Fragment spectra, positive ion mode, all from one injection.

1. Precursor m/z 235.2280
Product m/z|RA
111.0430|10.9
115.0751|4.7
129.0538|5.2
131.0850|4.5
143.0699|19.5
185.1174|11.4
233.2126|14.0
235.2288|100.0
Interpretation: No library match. No confident formula. Retention 8.2 min.

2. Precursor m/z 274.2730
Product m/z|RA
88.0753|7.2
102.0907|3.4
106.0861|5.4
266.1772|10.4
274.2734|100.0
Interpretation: Composition C16H36NO2+; not identified further. Retention 7.9 min.
Fragment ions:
- m/z 88.0753 C4H10NO+ (loss of C12H26O)
- m/z 102.0907 C5H12NO+ (loss of C11H24O)
- m/z 106.0861 C4H12NO2+ (loss of C12H24)
- m/z 274.2734 C16H36NO2+ (precursor)

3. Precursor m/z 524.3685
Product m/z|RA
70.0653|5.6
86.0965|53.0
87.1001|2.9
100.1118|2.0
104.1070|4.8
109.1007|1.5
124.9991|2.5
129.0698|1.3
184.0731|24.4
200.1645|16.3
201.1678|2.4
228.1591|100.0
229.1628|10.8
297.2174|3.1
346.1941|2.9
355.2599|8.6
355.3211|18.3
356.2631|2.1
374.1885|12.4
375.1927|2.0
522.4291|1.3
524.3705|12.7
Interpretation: Composition C26H55NO7P+; not identified further. Likely class: Glycerophospholipids. This scan alone may not settle the call. Retention 11.1 min.
Fragment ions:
- m/z 70.0653 C4H8N+
- m/z 86.0965 C5H12N+
- m/z 104.1070 C5H14NO+
- m/z 184.0731 C5H15NO4P+
- m/z 200.1645 C11H22NO2+
- m/z 228.1591 C12H22NO3+
- m/z 355.2599 C17H40O5P+ (loss of C9H15NO2)
- m/z 355.3211 C25H41N+•
- m/z 524.3705 C26H55NO7P+ (precursor)

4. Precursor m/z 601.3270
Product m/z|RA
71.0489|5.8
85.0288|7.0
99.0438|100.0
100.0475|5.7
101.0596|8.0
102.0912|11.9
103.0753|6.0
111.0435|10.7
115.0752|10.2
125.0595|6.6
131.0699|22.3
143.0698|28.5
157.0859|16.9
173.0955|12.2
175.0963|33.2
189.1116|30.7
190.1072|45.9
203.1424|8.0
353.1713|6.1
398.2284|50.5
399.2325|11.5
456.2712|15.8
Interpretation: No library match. No confident formula. Low-mass fragments fit 157.0859 C8H13O3+, 143.0698 C7H11O3+, 131.0699 C6H11O3+, 125.0595 C7H9O2+, 115.0752 C6H11O2+, 111.0435 C6H7O2+, 103.0753 C5H11O2+, 102.0912 C5H12NO+, 101.0596 C5H9O2+, 99.0438 C5H7O2+, 71.0489 C4H7O+. Retention 9.0 min.

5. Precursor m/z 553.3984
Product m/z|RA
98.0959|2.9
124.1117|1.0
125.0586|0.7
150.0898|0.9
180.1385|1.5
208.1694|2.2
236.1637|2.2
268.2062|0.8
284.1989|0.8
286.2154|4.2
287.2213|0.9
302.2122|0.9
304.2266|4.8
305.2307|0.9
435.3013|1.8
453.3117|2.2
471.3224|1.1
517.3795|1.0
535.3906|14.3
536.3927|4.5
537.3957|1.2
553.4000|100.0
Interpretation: Ion formula probably C34H53N2O4+. Retention 8.2 min.
Fragment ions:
- m/z 98.0959 C6H12N+
- m/z 124.1117 C8H14N+
- m/z 125.0586 C7H9O2+
- m/z 150.0898 C9H12NO+
- m/z 180.1385 C11H18NO+
- m/z 208.1694 C13H22NO+
- m/z 236.1637 C14H22NO2+
- m/z 284.1989 C19H26NO+
- m/z 286.2154 C19H28NO+
- m/z 304.2266 C19H30NO2+
- m/z 435.3013 C33H39+ (loss of CH14N2O4)
- m/z 453.3117 C33H41O+ (loss of CH12N2O3)
- m/z 471.3224 C33H43O2+ (loss of CH10N2O2)
- m/z 553.4000 C34H53N2O4+ (precursor)

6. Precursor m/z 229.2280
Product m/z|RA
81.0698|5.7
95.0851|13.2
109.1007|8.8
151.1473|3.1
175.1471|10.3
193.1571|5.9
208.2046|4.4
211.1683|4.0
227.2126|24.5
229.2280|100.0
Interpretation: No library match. No confident formula. Retention 7.5 min.

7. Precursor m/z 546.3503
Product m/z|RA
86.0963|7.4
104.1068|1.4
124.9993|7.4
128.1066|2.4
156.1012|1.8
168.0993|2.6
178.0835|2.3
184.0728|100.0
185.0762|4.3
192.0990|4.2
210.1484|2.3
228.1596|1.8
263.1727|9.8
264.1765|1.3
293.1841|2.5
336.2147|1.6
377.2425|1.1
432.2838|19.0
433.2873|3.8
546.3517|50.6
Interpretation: Ion formula probably C26H54NNaO7P+. This ion alone may not settle the call. Retention 11.3 min.
Fragment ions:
- m/z 86.0963 C5H12N+
- m/z 432.2838 C20H44NNaO5P+ (loss of C6H10O2)
- m/z 546.3517 C26H54NNaO7P+ (precursor)

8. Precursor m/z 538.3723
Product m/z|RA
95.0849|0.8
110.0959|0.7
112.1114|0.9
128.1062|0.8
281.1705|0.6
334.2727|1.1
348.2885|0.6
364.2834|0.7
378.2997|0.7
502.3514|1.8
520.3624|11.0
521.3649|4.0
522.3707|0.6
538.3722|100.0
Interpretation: Ion formula probably C30H52NO7+. Retention 7.0 min.
Fragment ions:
- m/z 95.0849 C7H11+
- m/z 110.0959 C7H12N+
- m/z 112.1114 C7H14N+
- m/z 128.1062 C7H14NO+
- m/z 334.2727 C21H36NO2+
- m/z 348.2885 C22H38NO2+ (loss of C8H14O5)
- m/z 364.2834 C22H38NO3+ (loss of C8H14O4)
- m/z 378.2997 C23H40NO3+ (loss of C7H12O4)
- m/z 502.3514 C30H48NO5+ (loss of 2 H2O)
- m/z 520.3624 C30H50NO6+ (loss of H2O)
- m/z 538.3722 C30H52NO7+ (precursor)

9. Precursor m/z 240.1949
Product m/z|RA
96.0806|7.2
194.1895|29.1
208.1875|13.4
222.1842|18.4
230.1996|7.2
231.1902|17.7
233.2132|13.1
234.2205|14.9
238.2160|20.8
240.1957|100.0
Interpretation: Ion formula probably C14H26NO2+. Retention 6.5 min.

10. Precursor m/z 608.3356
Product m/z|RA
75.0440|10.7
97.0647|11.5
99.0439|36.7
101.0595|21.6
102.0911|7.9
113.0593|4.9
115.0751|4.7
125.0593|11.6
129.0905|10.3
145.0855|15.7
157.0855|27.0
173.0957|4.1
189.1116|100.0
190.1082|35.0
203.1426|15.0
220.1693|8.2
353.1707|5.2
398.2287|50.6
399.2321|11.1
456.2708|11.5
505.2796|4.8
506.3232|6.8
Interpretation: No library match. No confident formula. Low-mass fragments fit 157.0855 C8H13O3+, 145.0855 C7H13O3+, 129.0905 C7H13O2+, 125.0593 C7H9O2+, 102.0911 C5H12NO+, 101.0595 C5H9O2+, 99.0439 C5H7O2+, 97.0647 C6H9O+, 75.0440 C3H7O2+. Retention 11.1 min.

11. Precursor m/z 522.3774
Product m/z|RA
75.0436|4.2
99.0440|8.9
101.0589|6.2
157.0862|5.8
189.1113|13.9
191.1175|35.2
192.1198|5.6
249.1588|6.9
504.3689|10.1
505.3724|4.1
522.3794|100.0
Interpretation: Ion formula probably C30H52NO6+. This scan alone may not settle the call. Retention 7.5 min.

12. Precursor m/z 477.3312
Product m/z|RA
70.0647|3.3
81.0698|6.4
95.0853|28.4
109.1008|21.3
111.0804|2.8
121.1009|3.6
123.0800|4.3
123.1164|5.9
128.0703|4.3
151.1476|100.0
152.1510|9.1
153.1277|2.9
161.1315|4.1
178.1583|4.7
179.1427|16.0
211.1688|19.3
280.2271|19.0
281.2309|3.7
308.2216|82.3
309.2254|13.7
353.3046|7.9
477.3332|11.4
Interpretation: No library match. Formula candidates: C27H45N2O5+ 0.76. If C27H45N2O5+: fragments: 353.3046 C22H41O3+, 308.2216 C18H30NO3+, 280.2271 C17H30NO2+, 211.1688 C13H23O2+, 179.1427 C12H19O+, 178.1583 C12H20N+, 161.1315 C12H17+, 151.1476 C11H19+, 128.0703 C6H10NO2+, 123.1164 C9H15+, 123.0800 C8H11O+, 109.1008 C8H13+, 95.0853 C7H11+, 81.0698 C6H9+. Retention 11.0 min.

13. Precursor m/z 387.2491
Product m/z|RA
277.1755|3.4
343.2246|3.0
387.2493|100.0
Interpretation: Likely formula C22H36O4 ([M+Na]+, ion C22H36NaO4+). This scan alone may not settle the call. Retention 8.3 min.
Fragment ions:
- m/z 277.1755 C15H26NaO3+ (loss of C7H10O)
- m/z 387.2493 C22H36NaO4+ (precursor)

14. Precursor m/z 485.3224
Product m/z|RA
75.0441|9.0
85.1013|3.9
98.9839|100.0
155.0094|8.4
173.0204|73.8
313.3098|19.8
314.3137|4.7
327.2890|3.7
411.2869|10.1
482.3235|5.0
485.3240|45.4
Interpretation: A weak lead: LPG O-17:0, C23H49O8P, [M+H]+. Retention 11.0 min.
Fragment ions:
- m/z 75.0441 C3H7O2+
- m/z 98.9839 H4O4P+
- m/z 155.0094 C3H8O5P+
- m/z 173.0204 C3H10O6P+
- m/z 313.3098 C20H41O2+ (loss of C3H9O6P)
- m/z 411.2869 C20H44O6P+ (loss of C3H6O2)
- m/z 485.3240 C23H50O8P+ (precursor)

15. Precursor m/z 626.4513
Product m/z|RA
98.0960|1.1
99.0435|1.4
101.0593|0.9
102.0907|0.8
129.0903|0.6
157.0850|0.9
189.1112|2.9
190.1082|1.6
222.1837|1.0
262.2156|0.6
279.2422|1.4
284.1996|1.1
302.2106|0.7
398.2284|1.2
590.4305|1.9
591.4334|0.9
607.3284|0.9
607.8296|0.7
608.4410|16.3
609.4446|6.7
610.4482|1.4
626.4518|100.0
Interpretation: Ion formula probably C37H60N3O5+. Retention 7.7 min.
Ranked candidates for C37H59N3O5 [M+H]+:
- CCCCCC1C=CC(CCCCCC(C(=O)O)C(O)CCC2(O)CC(CC3=CCNC(N)=C3)CC2CC2=NC=CC2)C(O)C1 (in silico) 0.14
- CCCCCC1C=CC(CCCCCC(C(=O)O)C(O)C2C=CC3C(Cc4ccnc(N)c4)C(CNCC)CC3(O)C2)C(O)C1 0.03
- something else 0.83
Fragment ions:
- m/z 98.0960 C6H12N+
- m/z 99.0435 C5H7O2+
- m/z 101.0593 C5H9O2+
- m/z 102.0907 C5H12NO+
- m/z 157.0850 C8H13O3+
- m/z 189.1112 C9H17O4+
- m/z 222.1837 C14H24NO+
- m/z 279.2422 C17H31N2O+
- m/z 284.1996 C19H26NO+
- m/z 302.2106 C19H28NO2+
- m/z 590.4305 C37H56N3O3+ (loss of 2 H2O)
- m/z 608.4410 C37H58N3O4+ (loss of H2O)
- m/z 626.4518 C37H60N3O5+ (precursor)

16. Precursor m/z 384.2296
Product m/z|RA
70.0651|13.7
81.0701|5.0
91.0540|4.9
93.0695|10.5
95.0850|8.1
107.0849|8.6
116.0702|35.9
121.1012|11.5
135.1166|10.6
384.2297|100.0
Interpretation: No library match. Formula candidates: C20H35NO4P+ 0.12. Low-mass fragments fit 135.1166 C10H15+, 121.1012 C9H13+, 116.0702 C5H10NO2+, 107.0849 C8H11+, 95.0850 C7H11+, 93.0695 C7H9+, 91.0540 C7H7+, 81.0701 C6H9+, 70.0651 C4H8N+. Retention 11.4 min.

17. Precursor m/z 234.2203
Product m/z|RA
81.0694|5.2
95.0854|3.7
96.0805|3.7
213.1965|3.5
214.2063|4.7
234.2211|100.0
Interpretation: Likely formula C16H27N ([M+H]+, ion C16H28N+). Retention 8.0 min.
Fragment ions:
- m/z 81.0694 C6H9+ (loss of C10H19N)
- m/z 95.0854 C7H11+ (loss of C9H17N)
- m/z 96.0805 C6H10N+ (loss of C10H18)
- m/z 234.2211 C16H28N+ (precursor)

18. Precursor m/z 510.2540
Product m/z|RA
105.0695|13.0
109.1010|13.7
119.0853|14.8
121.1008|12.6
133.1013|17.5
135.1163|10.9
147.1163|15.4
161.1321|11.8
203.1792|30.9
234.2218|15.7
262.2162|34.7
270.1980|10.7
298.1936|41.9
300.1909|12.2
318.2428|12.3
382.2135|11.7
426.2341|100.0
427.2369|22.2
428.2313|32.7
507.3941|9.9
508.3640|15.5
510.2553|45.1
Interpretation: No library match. No confident formula. Low-mass fragments fit 161.1321 C12H17+, 147.1163 C11H15+, 135.1163 C10H15+, 133.1013 C10H13+, 121.1008 C9H13+, 119.0853 C9H11+, 109.1010 C8H13+, 105.0695 C8H9+. Retention 8.8 min.

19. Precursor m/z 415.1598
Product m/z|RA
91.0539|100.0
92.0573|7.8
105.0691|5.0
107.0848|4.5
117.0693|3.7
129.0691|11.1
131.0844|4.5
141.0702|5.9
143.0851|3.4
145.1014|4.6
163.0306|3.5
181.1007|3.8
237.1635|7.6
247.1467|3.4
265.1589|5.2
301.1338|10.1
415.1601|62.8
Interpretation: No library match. No confident formula. Losses from the precursor: C12H20O10 to 91.0539. Low-mass fragments fit 129.0691 C10H9+, 105.0691 C8H9+, 91.0539 C7H7+. Retention 11.4 min.

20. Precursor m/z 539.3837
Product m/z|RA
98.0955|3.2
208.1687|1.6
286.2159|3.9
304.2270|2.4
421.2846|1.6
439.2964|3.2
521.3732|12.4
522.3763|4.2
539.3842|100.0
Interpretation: Likely formula C33H50N2O4 ([M+H]+, ion C33H51N2O4+). Retention 7.9 min.
Fragment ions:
- m/z 98.0955 C6H12N+
- m/z 208.1687 C13H22NO+
- m/z 286.2159 C19H28NO+
- m/z 304.2270 C19H30NO2+
- m/z 421.2846 C27H37N2O2+ (loss of C6H14O2)
- m/z 439.2964 C32H39O+ (loss of CH12N2O3)
- m/z 521.3732 C33H49N2O3+ (loss of H2O)
- m/z 539.3842 C33H51N2O4+ (precursor)

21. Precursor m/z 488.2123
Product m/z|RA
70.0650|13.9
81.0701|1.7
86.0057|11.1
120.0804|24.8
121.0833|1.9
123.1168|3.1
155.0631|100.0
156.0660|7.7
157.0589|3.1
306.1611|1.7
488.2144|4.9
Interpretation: Ion formula probably C26H35ClN3O2S+. Likely class: Carboxylic acids and derivatives. Retention 10.3 min.
Fragment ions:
- m/z 70.0650 C4H8N+
- m/z 86.0057 C3H4NS+
- m/z 120.0804 C8H10N+
- m/z 155.0631 C7H11N2S+
- m/z 488.2144 C26H35ClN3O2S+ (precursor)

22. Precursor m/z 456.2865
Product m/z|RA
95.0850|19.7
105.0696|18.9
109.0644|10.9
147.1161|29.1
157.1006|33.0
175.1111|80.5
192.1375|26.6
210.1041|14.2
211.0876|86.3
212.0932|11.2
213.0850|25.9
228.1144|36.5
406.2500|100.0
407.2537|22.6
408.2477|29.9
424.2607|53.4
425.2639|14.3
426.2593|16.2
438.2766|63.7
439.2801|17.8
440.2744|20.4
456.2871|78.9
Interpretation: Ion formula probably C25H43ClNO4+. Retention 12.2 min.
Fragment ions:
- m/z 95.0850 C7H11+
- m/z 105.0696 C8H9+
- m/z 109.0644 C7H9O+
- m/z 147.1161 C11H15+
- m/z 157.1006 C12H13+
- m/z 175.1111 C12H15O+
- m/z 192.1375 C12H18NO+
- m/z 210.1041 C12H17ClN+
- m/z 211.0876 C12H16ClO+
- m/z 228.1144 C12H19ClNO+
- m/z 406.2500 C24H37ClNO2+ (loss of CH6O2)
- m/z 424.2607 C24H39ClNO3+ (loss of CH4O)
- m/z 438.2766 C25H41ClNO3+ (loss of H2O)
- m/z 456.2871 C25H43ClNO4+ (precursor)

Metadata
Species: Discodermia (sponge)
Run details: setting: Solomon Islands; material: frozen sponge tissue; method: C18 reversed phase, positive ESI, Bruker ImpactII Qq-TOF; extract: dichloromethane-methanol (1:1)
Project: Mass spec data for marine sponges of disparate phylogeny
Keywords: Marine sponge, Natural products
